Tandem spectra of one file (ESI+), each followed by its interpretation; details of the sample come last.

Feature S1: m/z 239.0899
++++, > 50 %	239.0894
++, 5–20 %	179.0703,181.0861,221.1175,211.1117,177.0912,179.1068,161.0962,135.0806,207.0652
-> Best ion formula, uncertain: C10H16NaO5+. tR 5.5 min.

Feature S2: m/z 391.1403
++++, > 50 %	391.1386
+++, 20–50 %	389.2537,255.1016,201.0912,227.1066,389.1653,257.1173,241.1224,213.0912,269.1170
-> Ion C20H23O8+, likely [M+H]+ of C20H22O8; structure open. (p = 0.89). tR 5.5 min.
Peak formulas, by exact mass: m/z 201.0912 C13H13O2+ | m/z 213.0912 C14H13O2+ | m/z 227.1066 C15H15O2+ | m/z 241.1224 C16H17O2+ | m/z 255.1016 C16H15O3+ | m/z 257.1173 C16H17O3+ | m/z 269.1170 C17H17O3+ | m/z 391.1386 C20H23O8+ (precursor)
Possible structures for C20H22O8 [M+H]+ (probability): COC(=O)C(C)C1OC(=O)C=C2C1=CC1OC(=O)C3(C)C(O)C4OC4C2(C)C13 (36%) | COC(=O)C(C)C1OC(=O)C=C2C1=CC1OC(=O)C3(C)C4OC4C(O)C2(C)C13 (in silico) (3%) | something else (61%)

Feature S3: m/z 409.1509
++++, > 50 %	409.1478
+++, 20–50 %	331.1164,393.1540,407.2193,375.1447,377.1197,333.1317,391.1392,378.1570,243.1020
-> Best ion formula, uncertain: C20H25O9+. (p = 0.80). tR 5.5 min.
Peak formulas, by exact mass: m/z 243.1020 C15H15O3+ | m/z 391.1392 C20H23O8+ | m/z 409.1478 C20H25O9+ (precursor)

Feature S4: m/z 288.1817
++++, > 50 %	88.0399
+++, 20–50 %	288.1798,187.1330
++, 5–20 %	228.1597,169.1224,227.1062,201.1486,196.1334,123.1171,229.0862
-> Ion C14H26NO5+, likely [M+H]+ of C14H25NO5; structure open. (p = 0.82). tR 5.5 min.
Peak formulas, by exact mass: m/z 88.0399 C3H6NO2+ | m/z 123.1171 C9H15+ | m/z 169.1224 C10H17O2+ | m/z 187.1330 C10H19O3+ | m/z 196.1334 C11H18NO2+ | m/z 201.1486 C11H21O3+ | m/z 228.1597 C12H22NO3+ | m/z 288.1798 C14H26NO5+ (precursor)

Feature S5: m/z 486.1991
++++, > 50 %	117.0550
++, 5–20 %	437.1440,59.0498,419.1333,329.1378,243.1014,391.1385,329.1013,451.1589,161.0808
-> Best ion formula, uncertain: C22H32NO11+. (p = 0.57). tR 5.5 min.
Peak formulas, by exact mass: m/z 59.0498 C3H7O+ | m/z 117.0550 C5H9O3+ | m/z 161.0808 C7H13O4+ | m/z 243.1014 C15H15O3+ | m/z 329.1378 C19H21O5+ | m/z 391.1385 C20H23O8+ | m/z 419.1333 C21H23O9+ | m/z 437.1440 C21H25O10+ | m/z 451.1589 C22H27O10+

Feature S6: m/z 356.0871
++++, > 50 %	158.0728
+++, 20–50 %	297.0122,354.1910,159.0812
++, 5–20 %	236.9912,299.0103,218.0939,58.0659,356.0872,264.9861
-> Reads as calcium adduct ion (CaC11H21N2O7Na+). (p = 0.62). tR 5.6 min.

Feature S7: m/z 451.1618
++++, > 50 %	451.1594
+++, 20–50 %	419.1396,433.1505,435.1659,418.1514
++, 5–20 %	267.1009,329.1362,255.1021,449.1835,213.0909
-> Best ion formula, uncertain: C22H27O10+. (p = 0.90). tR 5.6 min.
Peak formulas, by exact mass: m/z 213.0909 C14H13O2+ | m/z 255.1021 C16H15O3+ | m/z 267.1009 C17H15O3+ | m/z 433.1505 C22H25O9+ | m/z 451.1594 C22H27O10+ (precursor)
Possible structures for C22H26O10 [M+H]+ (probability): CC(=O)OC1C(=O)OC2OC34C(=O)OC5CC(C(C)(C)C)C21C53CC1OC(=O)C(C)C14O (15%) | something else (85%)

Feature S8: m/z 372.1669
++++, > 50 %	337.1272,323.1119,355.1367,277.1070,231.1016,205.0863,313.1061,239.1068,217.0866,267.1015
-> Best ion formula, uncertain: C17H26NO8+. (p = 0.78). tR 5.6 min.
Peak formulas, by exact mass: m/z 205.0863 C12H13O3+ | m/z 231.1016 C14H15O3+ | m/z 239.1068 C16H15O2+ | m/z 277.1070 C15H17O5+ | m/z 323.1119 C16H19O7+ | m/z 337.1272 C17H21O7+
Possible structures for C17H22O8 [M+NH4]+ (probability): Fusarenon X, CC(=O)OC1C(O)C2OC3C=C(C)C(=O)C(O)C3(CO)C1(C)C21CO1 (13%) | something else (87%)

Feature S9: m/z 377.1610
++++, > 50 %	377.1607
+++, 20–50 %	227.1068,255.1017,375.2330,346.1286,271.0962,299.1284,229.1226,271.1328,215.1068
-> Ion C20H25O7+, likely [M+H]+ of C20H24O7; structure open. (p = 0.87). tR 5.6 min.
Peak formulas, by exact mass: m/z 215.1068 C14H15O2+ | m/z 227.1068 C15H15O2+ | m/z 229.1226 C15H17O2+ | m/z 255.1017 C16H15O3+ | m/z 271.0962 C16H15O4+ | m/z 271.1328 C17H19O3+ | m/z 299.1284 C18H19O4+ | m/z 377.1607 C20H25O7+ (precursor)

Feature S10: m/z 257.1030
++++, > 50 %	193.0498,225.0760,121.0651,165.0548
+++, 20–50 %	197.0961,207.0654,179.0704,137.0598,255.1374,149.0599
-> Ion C12H17O6+, likely [M+H]+ of C12H16O6; structure open. (p = 0.83). tR 5.6 min.
Peak formulas, by exact mass: m/z 121.0651 C8H9O+ | m/z 137.0598 C8H9O2+ | m/z 149.0599 C9H9O2+ | m/z 165.0548 C9H9O3+ | m/z 179.0704 C10H11O3+ | m/z 193.0498 C10H9O4+ | m/z 207.0654 C11H11O4+ | m/z 225.0760 C11H13O5+

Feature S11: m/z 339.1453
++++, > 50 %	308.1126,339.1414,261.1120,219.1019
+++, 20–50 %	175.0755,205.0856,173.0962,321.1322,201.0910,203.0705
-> Ion C17H23O7+, likely [M+H]+ of C17H22O7; structure open. (p = 0.96). tR 5.6 min.
Peak formulas, by exact mass: m/z 173.0962 C12H13O+ | m/z 175.0755 C11H11O2+ | m/z 201.0910 C13H13O2+ | m/z 203.0705 C12H11O3+ | m/z 205.0856 C12H13O3+ | m/z 219.1019 C13H15O3+ | m/z 261.1120 C15H17O4+ | m/z 321.1322 C17H21O6+ | m/z 339.1414 C17H23O7+ (precursor)

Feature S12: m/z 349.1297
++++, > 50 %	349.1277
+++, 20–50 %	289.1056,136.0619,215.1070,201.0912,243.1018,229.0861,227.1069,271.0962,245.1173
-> Ion C18H21O7+, likely [M+H]+ of C18H20O7; structure open. (p = 0.94). tR 5.6 min.
Peak formulas, by exact mass: m/z 201.0912 C13H13O2+ | m/z 215.1070 C14H15O2+ | m/z 227.1069 C15H15O2+ | m/z 229.0861 C14H13O3+ | m/z 243.1018 C15H15O3+ | m/z 245.1173 C15H17O3+ | m/z 271.0962 C16H15O4+ | m/z 349.1277 C18H21O7+ (precursor)

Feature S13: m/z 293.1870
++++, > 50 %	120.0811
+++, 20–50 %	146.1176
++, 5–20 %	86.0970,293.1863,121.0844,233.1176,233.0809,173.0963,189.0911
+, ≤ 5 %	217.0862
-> [M+H]+ of C16H24N2O3; a weak lead is COC(=O)C(CC(C)C)NC(=O)C(N)Cc1ccccc1 or something close to it. (p = 0.51). tR 5.7 min.
Peak formulas, by exact mass: m/z 86.0970 C5H12N+ | m/z 120.0811 C8H10N+ | m/z 146.1176 C7H16NO2+ | m/z 173.0963 C12H13O+ | m/z 189.0911 C12H13O2+ | m/z 233.1176 C14H17O3+ | m/z 293.1863 C16H25N2O3+ (precursor)
Possible structures for C16H24N2O3 [M+H]+ (probability): COC(=O)C(CC(C)C)NC(=O)C(N)Cc1ccccc1 (36%) | something else (64%)

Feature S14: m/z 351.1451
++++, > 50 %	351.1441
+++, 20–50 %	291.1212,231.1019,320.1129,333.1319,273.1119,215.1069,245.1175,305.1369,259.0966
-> Ion C18H23O7+, likely [M+H]+ of C18H22O7; structure open. (p = 0.75). tR 5.7 min.
Peak formulas, by exact mass: m/z 215.1069 C14H15O2+ | m/z 231.1019 C14H15O3+ | m/z 245.1175 C15H17O3+ | m/z 259.0966 C15H15O4+ | m/z 273.1119 C16H17O4+ | m/z 351.1441 C18H23O7+ (precursor)

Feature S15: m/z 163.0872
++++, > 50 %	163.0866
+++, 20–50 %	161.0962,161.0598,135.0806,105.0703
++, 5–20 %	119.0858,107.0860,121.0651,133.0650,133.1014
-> Ion C9H11N2O+, likely [M+H]+ of C9H10N2O; structure open. tR 5.7 min.

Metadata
Listed for the study as a whole: Synechococcus, environmental samples
Acquired on: Q Exactive HF-X
Preparation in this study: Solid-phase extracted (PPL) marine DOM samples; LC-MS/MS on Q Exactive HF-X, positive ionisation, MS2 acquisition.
Method: positive mode, MS2, Q Exactive HF-X
Project: DOM Interlab-LCMS 2021 - lab 18
